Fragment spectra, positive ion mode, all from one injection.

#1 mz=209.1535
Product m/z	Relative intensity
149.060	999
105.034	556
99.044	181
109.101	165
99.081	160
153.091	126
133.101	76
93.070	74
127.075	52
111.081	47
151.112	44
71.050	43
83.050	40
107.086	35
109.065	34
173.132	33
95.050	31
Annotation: C13H21O2+; most likely C13H20O2 as [M+H]+. No structure assigned. (p = 0.84). It comes off at 3.3 min.
Peak assignments: 153.091 = C9H13O2+ loss of C4H8; 151.112 = C10H15O+ loss of C3H6O; 133.101 = C10H13+ loss of C3H8O2; 127.075 = C7H11O2+ loss of C6H10; 111.081 = C7H11O+ loss of C6H10O; 109.101 = C8H13+ loss of C5H8O2; 105.034 = C7H5O+ loss of C6H16O; 99.081 = C6H11O+ loss of C7H10O; 99.044 = C5H7O2+ loss of C8H14; 93.070 = C7H9+ loss of C6H12O2; 71.050 = C4H7O+ loss of C9H14O
Chance of each structure for C13H20O2 [M+H]+: CC(=O)C=CC12OC1(C)CCCC2(C)C, p=12%; CC1=CC(=O)CC(C)(C)C1C=CC(C)O, p=6%; other, p=82%

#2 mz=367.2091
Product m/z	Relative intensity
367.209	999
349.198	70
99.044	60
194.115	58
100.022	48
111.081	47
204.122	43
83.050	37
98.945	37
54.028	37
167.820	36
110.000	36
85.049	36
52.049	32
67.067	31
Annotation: Best ion formula, uncertain: C18H32NaO6+. A better scan would help confirm this. (p = 0.74). It comes off at 3.3 min.
Peak assignments: 367.209 = precursor; 349.198 = C18H30NaO5+ loss of H2O; 111.081 = C7H11O+; 99.044 = C5H7O2+; 83.050 = C5H7O+

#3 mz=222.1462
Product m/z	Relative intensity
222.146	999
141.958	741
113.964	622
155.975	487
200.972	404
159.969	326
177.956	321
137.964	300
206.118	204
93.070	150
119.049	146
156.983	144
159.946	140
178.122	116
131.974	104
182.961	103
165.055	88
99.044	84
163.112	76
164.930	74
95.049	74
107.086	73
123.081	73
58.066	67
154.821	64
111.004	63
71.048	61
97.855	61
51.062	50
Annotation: Ion formula C11H21NNaO2+; adduct and structure open. Another ion of the same compound would help confirm this. Some main peaks are unassigned, so the spectrum may be mixed. It comes off at 3.4 min.

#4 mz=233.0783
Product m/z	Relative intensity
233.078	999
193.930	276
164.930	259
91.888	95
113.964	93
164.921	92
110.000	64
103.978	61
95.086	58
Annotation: Ion formula C11H14NaO4+; adduct and structure open. A better scan would help confirm this. It comes off at 3.4 min.

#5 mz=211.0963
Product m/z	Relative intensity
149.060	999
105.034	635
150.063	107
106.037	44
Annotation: [M+H]+ of C11H14O4, probably 2-(2-Hydroxyethoxy)ethyl benzoate, O=C(OCCOCCO)c1ccccc1. Class: Benzene and substituted derivatives. (p = 0.75). It comes off at 3.4 min.
Peak assignments: 149.060 = C9H9O2+ (piece *CCOC(=O)c1ccccc1); 105.034 = C7H5O+ benzoyl
Chance of each structure for C11H14O4 [M+H]+: 2-(2-Hydroxyethoxy)ethyl benzoate, O=C(OCCOCCO)c1ccccc1, p=75%; other, p=25%

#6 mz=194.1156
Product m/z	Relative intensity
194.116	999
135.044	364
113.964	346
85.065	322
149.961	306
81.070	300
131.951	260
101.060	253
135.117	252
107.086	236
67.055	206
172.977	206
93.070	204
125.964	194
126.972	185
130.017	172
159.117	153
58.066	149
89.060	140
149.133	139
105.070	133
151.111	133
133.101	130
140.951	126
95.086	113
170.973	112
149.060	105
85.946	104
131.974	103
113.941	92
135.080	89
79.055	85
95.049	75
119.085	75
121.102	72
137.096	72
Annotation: Precursor loses HNCO to 151.111. Small ions: 137.096 C9H13O+, 135.117 C10H15+, 135.080 C9H11O+, 133.101 C10H13+, 119.085 C9H11+, 101.060 C5H9O2+, 95.086 C7H11+, 89.060 C4H9O2+, 85.065 C5H9O+, 81.070 C6H9+. It comes off at 3.5 min.

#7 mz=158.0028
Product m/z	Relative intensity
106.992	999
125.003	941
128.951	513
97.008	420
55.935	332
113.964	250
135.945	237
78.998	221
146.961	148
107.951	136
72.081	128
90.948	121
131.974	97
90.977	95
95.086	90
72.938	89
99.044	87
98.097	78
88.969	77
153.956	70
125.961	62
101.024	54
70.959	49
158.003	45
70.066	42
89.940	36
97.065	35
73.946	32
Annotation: Unknown. It comes off at 3.3 min.

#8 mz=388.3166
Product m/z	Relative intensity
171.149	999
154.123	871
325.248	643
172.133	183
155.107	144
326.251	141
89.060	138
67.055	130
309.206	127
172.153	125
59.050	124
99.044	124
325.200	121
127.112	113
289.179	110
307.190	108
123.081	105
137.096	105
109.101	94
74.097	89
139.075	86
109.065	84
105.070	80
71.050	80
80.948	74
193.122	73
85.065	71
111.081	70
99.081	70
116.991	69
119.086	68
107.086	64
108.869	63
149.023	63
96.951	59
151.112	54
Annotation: Small ions: 172.133 C9H18NO2+, 171.149 C9H19N2O+, 155.107 C9H15O2+, 154.123 C9H16NO+, 151.112 C10H15O+, 149.023 C8H5O3+, 127.112 C8H15O+, 123.081 C8H11O+, 119.086 C9H11+, 111.081 C7H11O+, 109.101 C8H13+, 109.065 C7H9O+, 107.086 C8H11+, 105.070 C8H9+, 99.081 C6H11O+, 99.044 C5H7O2+, 89.060 C4H9O2+, 85.065 C5H9O+, 71.050 C4H7O+. Formula candidates: C20H42N3O4+ 0.08. It comes off at 3.3 min.

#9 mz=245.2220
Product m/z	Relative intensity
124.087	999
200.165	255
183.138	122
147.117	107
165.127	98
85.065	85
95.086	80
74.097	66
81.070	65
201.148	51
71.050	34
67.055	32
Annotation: Precursor loses C2H7N to 200.165. Small ions: 85.065 C5H9O+, 74.097 C4H12N+. It comes off at 3.4 min.

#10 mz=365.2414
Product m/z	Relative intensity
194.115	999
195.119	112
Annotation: Best ion formula, uncertain: C18H34N2NaO4+. A better scan would help confirm this. (p = 0.79). It comes off at 3.3 min.
Peak assignments: 194.115 = C9H17NNaO2+ loss of C9H17NO2

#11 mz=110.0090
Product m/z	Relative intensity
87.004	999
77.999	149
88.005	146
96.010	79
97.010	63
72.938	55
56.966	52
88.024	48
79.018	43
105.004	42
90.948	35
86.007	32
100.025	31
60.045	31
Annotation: Likely magnesium adduct ion: MgC3H4NO2+. (p = 0.94). It comes off at 3.5 min.

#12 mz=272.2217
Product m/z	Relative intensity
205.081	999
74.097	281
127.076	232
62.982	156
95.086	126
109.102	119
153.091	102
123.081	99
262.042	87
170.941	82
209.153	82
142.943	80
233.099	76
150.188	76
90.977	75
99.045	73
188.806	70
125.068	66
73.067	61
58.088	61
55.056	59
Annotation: Ion formula C15H30NO3+; adduct and structure open. A better scan would help confirm this. Some main peaks are unassigned, so the spectrum may be mixed. It comes off at 3.3 min.

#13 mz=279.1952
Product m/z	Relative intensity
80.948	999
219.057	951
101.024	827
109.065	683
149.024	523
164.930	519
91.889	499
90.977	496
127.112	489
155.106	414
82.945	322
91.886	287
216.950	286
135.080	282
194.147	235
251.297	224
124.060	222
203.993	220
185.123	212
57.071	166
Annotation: Best ion formula, uncertain: C17H27O3+. A better scan would help confirm this. It comes off at 3.5 min.

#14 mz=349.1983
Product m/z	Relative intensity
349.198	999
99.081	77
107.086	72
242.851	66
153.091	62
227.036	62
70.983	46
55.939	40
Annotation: Best ion formula, uncertain: C18H30NaO5+. A better scan would help confirm this. It comes off at 3.4 min.

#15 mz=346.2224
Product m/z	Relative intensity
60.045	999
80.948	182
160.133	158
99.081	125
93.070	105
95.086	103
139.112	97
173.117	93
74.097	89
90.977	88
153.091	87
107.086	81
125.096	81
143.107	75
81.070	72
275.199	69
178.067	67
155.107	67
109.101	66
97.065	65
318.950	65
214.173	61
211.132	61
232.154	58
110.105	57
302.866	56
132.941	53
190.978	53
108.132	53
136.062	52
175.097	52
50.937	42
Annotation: Best ion formula, uncertain: C17H32NO6+. A better scan would help confirm this. (p = 0.77). It comes off at 3.3 min.
Peak assignments: 232.154 = C11H22NO4+ loss of C6H10O2; 175.097 = C8H15O4+ loss of C9H17NO2; 173.117 = C9H17O3+ loss of C8H15NO3; 160.133 = C8H18NO2+ loss of C9H14O4; 155.107 = C9H15O2+ loss of C8H17NO4; 153.091 = C9H13O2+ loss of C8H19NO4; 143.107 = C8H15O2+; 139.112 = C9H15O+; 125.096 = C8H13O+; 109.101 = C8H13+; 107.086 = C8H11+; 99.081 = C6H11O+; 97.065 = C6H9O+; 95.086 = C7H11+; 93.070 = C7H9+; 81.070 = C6H9+; 74.097 = C4H12N+; 60.045 = C2H6NO+

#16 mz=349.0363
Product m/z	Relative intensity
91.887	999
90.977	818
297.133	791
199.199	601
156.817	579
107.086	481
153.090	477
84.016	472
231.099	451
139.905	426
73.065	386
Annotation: Ion formula C12H14KN4O4S+; adduct and structure open. Another ion of the same compound would help confirm this. It comes off at 3.4 min.

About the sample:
Organism: Homo sapiens
MS platform: Q Exactive
Study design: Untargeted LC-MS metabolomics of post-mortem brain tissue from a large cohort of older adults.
Material: brain tissue
Study: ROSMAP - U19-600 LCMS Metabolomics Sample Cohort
Keywords: brain
Repository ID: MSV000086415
